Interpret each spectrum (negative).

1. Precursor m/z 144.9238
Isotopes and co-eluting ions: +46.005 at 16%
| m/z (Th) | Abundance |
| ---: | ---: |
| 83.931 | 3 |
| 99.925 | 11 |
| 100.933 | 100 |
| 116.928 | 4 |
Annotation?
Likely inorganic or metal-containing ion. Retention 8.9 min. CE 35.

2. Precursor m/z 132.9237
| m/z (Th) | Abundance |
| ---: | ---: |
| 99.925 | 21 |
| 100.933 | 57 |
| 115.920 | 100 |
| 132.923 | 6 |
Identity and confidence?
Likely inorganic or metal-containing ion. Retention 8.9 min. CE 35.

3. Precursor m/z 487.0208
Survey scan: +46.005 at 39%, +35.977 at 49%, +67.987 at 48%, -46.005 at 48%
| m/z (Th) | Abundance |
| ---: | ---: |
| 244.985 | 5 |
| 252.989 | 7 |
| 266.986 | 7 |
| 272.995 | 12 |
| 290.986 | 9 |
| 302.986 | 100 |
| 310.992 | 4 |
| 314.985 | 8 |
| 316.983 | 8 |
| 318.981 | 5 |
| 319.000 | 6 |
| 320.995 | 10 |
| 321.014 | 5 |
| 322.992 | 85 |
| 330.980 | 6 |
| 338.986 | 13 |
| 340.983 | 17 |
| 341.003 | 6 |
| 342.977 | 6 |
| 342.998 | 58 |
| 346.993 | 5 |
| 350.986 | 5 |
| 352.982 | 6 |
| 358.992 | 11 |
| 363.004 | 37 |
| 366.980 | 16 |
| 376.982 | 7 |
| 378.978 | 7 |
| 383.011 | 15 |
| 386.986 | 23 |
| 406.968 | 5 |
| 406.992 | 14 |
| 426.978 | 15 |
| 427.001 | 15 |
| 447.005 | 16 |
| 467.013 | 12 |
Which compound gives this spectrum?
Likely metal adduct ion. Retention 8.9 min. CE 35.

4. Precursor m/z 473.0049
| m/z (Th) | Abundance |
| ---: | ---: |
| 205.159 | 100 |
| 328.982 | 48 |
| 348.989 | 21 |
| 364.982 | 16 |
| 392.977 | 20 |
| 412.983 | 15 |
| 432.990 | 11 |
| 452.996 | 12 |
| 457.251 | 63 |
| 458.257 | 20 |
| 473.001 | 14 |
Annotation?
Likely metal adduct ion. This scan alone may not settle the call. The spectrum may be mixed. Retention 8.9 min. CE 35.

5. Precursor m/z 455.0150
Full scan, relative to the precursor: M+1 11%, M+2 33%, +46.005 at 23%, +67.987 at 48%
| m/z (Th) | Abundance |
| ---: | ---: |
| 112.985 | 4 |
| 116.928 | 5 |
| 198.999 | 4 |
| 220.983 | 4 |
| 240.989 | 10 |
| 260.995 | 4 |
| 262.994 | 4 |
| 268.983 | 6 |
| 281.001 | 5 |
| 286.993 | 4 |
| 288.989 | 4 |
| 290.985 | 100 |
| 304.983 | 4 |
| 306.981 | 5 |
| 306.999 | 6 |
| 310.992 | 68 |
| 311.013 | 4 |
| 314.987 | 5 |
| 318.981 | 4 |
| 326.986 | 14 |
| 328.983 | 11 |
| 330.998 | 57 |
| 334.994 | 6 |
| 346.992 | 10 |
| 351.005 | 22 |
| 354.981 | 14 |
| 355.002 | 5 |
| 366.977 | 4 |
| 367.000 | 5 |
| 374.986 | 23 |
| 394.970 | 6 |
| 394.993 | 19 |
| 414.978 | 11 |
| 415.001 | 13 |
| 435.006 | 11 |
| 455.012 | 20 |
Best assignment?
Neutral losses: HF to 435.006, C2H4O2 to 394.993. Retention 8.9 min. CE 35.

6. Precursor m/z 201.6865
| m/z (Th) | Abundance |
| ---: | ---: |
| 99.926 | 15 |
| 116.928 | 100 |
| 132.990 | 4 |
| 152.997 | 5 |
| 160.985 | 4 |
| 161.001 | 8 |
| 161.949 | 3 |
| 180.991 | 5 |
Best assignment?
Likely inorganic or metal-containing ion. The spectrum may be mixed. Retention 8.9 min. CE 35.

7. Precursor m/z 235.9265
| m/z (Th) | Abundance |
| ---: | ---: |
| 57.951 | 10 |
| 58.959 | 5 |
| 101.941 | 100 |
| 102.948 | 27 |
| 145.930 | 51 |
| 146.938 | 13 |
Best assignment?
Likely inorganic or metal-containing ion. Retention 8.9 min. CE 35.

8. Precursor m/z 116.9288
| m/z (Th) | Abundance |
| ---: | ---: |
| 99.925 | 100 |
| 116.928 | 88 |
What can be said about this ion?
Likely inorganic or metal-containing ion. This scan alone may not settle the call. Retention 8.9 min. CE 35.

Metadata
Sample origin: Homo sapiens
Acquired on: Thermo Orbitrap Fusion Lumos Tribrid
Clinical group: leukemia
Material: pre-infusion CD19 CAR-T cells
Method: reversed-phase negative mode
This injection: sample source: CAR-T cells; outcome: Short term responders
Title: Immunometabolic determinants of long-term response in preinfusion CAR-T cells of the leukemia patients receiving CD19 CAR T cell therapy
